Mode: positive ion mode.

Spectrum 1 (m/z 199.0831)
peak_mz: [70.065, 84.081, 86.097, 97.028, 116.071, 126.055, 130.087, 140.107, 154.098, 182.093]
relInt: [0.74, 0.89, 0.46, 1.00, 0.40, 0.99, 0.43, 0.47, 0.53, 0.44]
Ion C7H11N4O3+, likely [M+H]+ of C7H10N4O3; structure open. This scan alone may not settle the call. Estimated probability 0.89. Elutes at 18 s.
Chance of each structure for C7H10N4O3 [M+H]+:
- 5-Acetylamino-6-amino-3-methyluracil, CC(=O)Nc1c(N)[nH]c(=O)n(C)c1=O, p=0.29
- 6-Amino-5-formamido-1,3-dimethyluracil, Cn1c(N)c(NC=O)c(=O)n(C)c1=O, p=0.04
- other, p=0.67
Peak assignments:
- m/z 70.065 C4H8N+
- m/z 84.081 C5H10N+
- m/z 97.028 C5H5O2+
- m/z 116.071 C5H10NO2+
- m/z 126.055 C6H8NO2+

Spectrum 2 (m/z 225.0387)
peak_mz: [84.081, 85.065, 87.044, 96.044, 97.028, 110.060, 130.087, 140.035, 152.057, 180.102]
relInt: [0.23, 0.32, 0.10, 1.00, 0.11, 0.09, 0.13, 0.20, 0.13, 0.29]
By mass alone: 97.028 C5H5O2+, 87.044 C4H7O2+, 85.065 C5H9O+. Candidate ion formulas, none certain: C5H10ClN4O4+ (score 0.08, explains 58%). Elutes at 18 s.

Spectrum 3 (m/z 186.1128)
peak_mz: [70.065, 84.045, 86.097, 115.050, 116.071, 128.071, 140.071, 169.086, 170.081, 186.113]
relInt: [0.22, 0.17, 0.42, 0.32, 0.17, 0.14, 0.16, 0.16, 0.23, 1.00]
Ion C9H16NO3+, likely [M+H]+ of C9H15NO3; structure open. Estimated probability 0.82. Elutes at 21 s.
Peak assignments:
- m/z 70.065 C4H8N+
- m/z 84.045 C4H6NO+
- m/z 86.097 C5H12N+
- m/z 116.071 C5H10NO2+
- m/z 128.071 C6H10NO2+
- m/z 140.071 C7H10NO2+
- m/z 169.086 C9H13O3+
- m/z 170.081 C8H12NO3+
- m/z 186.113 C9H16NO3+ (precursor)

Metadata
Source: Homo sapiens
Instrument: Q Exactive
Preparation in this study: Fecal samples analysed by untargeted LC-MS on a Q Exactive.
Sample: clinical group: inflammatory bowel disease; material: feces
Title: IBD Stool Samples Metabolomics
